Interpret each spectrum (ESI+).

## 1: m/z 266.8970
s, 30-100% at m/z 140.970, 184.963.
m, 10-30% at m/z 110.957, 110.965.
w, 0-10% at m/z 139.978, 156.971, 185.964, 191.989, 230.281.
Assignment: Reads as inorganic or metal-containing ion. Retention time: 23 s.

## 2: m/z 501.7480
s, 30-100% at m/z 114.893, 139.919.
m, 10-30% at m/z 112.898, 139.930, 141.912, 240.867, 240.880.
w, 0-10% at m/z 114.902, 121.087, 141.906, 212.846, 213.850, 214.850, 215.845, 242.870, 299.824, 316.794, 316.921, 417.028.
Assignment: Reads as inorganic or metal-containing ion. Retention time: 25 s.

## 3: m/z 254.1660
s, 30-100% at m/z 70.065 [C4H8N+].
m, 10-30% at m/z 112.088 [C5H10N3+], 156.139.
w, 0-10% at m/z 71.068, 113.090, 143.118, 155.092.
Assignment: Best ion formula, uncertain: C16H20N3+. Retention time: 245 s.

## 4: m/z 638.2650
s, 30-100% at m/z 247.134 [C15H19O3+], 248.135.
m, 10-30% at m/z 165.102, 224.147 [C9H22NO5+], 409.195, 480.217, 523.348, 524.651, 530.388, 589.270, 605.289, 609.633.
w, 0-10% at m/z 96.084, 145.098, 265.151, 267.175 [C19H23O+], 372.108, 471.232, 517.263 [C25H41O11+], 564.654, 574.190, 589.498.
Assignment: Best ion formula, uncertain: C27H44NO16+. Retention time: 283 s.

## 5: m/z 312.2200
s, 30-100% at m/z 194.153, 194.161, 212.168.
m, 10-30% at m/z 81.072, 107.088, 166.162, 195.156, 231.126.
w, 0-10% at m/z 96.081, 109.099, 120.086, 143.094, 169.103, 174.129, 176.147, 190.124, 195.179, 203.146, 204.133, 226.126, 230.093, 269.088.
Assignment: Best ion formula, uncertain: C17H30NO4+. Much of the strong signal is not assigned to this ion. Retention time: 320 s.

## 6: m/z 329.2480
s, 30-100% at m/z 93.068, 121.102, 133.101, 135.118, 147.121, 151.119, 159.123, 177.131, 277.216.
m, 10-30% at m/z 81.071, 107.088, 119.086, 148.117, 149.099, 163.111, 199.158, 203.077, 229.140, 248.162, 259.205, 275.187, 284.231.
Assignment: Best ion formula, uncertain: C22H33O2+. Much of the strong signal is not assigned to this ion. Retention time: 345 s.

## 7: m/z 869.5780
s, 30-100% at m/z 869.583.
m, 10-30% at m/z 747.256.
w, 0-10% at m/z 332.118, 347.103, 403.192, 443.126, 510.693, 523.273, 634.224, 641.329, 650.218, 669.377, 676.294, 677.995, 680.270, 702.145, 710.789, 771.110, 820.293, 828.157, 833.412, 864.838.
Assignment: Best ion formula, uncertain: C46H81N2O13+. Retention time: 553 s.

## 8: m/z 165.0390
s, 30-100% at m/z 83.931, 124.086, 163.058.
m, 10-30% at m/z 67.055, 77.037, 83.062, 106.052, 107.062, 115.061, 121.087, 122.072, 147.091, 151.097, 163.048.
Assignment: Best ion formula, uncertain: C4H6N4NaO2+. This ion alone may not settle the call. Retention time: 556 s.

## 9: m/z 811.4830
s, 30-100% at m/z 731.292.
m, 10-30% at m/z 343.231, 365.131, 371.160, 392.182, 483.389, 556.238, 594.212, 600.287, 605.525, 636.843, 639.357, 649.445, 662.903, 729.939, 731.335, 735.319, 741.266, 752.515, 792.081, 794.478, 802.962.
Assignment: Best ion formula, uncertain: C38H76KO15+. This ion alone may not settle the call. Retention time: 604 s.

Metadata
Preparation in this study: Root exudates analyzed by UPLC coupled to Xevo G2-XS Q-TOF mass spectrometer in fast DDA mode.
Run details: run type: pooled QC
Dataset: CoverCrop RootExudates LCMS/MS DDA
Tags: cover crops
Repository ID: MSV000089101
